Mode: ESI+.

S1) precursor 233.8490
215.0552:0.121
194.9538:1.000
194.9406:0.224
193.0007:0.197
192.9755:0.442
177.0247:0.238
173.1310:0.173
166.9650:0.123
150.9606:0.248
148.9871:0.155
Best ion formula, uncertain: C4BrCl2NNa+. Much of the strong signal is not assigned to this ion. It comes off at 134 s.

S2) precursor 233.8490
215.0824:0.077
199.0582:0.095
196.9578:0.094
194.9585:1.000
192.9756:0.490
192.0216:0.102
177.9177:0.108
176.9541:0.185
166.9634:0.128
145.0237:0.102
Best ion formula, uncertain: C4BrCl2NNa+. Much of the strong signal is not assigned to this ion. It comes off at 135 s.

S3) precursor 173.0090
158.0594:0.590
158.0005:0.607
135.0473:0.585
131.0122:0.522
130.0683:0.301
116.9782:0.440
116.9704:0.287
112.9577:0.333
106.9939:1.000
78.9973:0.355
No annotation. It comes off at 135 s.

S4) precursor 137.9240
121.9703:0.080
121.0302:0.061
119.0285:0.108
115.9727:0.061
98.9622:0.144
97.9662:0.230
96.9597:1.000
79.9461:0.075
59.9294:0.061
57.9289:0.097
Likely inorganic or metal-containing ion. It comes off at 135 s.

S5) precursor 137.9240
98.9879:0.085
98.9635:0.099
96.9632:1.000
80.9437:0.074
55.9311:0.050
Likely inorganic or metal-containing ion. It comes off at 135 s.

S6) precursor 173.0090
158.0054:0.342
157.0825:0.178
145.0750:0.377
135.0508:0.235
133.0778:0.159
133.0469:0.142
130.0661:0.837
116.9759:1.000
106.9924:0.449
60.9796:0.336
Unassigned. It comes off at 136 s.

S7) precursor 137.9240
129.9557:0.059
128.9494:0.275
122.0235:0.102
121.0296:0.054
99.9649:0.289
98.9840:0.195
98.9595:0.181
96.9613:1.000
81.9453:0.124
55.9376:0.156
Likely inorganic or metal-containing ion. It comes off at 136 s.

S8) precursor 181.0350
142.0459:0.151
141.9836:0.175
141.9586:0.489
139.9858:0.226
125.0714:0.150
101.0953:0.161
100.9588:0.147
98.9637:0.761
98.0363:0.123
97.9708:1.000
Likely inorganic or metal-containing ion. It comes off at 139 s.

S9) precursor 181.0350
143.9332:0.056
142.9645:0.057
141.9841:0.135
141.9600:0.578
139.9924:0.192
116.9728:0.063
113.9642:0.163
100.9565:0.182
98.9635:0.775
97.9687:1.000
Likely inorganic or metal-containing ion. It comes off at 140 s.

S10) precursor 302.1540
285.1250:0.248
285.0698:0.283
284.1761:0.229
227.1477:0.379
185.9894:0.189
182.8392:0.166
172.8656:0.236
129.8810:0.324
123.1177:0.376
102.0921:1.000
Best ion formula, uncertain: C13H24N3O3S+. It comes off at 140 s.

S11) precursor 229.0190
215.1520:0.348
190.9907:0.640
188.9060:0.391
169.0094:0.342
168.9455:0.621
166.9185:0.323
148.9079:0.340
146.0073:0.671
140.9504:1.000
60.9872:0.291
Not annotated. It comes off at 140 s.

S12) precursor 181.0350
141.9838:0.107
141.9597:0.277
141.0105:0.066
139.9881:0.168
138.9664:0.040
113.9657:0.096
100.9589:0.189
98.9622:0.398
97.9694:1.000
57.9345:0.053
Likely inorganic or metal-containing ion. It comes off at 140 s.

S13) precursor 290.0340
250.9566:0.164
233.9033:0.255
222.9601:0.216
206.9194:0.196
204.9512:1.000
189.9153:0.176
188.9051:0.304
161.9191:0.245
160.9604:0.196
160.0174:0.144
Likely inorganic or metal-containing ion. It comes off at 146 s.

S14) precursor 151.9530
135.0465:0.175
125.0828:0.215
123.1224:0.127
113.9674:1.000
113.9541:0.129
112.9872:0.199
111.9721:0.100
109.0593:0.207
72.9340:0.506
Likely inorganic or metal-containing ion. It comes off at 146 s.

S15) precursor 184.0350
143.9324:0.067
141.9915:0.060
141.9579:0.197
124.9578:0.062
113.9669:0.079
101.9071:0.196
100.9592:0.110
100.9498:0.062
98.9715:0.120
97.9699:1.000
Likely inorganic or metal-containing ion. It comes off at 147 s.

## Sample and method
Organism or sample type: Lecanicillium psalliotae
Acquired on: Xevo TQ MS
Study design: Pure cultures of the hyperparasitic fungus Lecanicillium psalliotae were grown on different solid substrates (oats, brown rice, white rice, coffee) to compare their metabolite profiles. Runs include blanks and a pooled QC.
Medium: brown rice
Strain: H35
Project: L psaliote H35 pure compared on three substrates
